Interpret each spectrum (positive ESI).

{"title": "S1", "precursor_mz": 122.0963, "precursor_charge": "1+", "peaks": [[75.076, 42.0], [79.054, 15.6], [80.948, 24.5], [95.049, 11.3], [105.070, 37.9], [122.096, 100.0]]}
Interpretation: Ion formula C8H12N+; adduct and structure open. Retention time: 30.6 min. CE 53.

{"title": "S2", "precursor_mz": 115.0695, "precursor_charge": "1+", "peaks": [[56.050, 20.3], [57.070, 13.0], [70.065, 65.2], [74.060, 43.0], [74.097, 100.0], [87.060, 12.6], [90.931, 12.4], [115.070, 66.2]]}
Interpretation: Ion formula probably C4H8N3O+. The selected precursor is its M+1 isotope peak. Retention time: 30.7 min. CE 53.

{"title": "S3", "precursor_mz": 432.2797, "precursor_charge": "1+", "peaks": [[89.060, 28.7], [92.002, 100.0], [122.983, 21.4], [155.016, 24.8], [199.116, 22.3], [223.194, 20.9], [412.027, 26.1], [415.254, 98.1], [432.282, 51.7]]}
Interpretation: Neutral losses: NH3 to 415.254. Retention time: 30.7 min. CE 53.

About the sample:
Instrument: Thermo Q Exactive Orbitrap
Study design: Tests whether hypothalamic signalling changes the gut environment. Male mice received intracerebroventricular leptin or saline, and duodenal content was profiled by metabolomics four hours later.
Run type: blank
Title: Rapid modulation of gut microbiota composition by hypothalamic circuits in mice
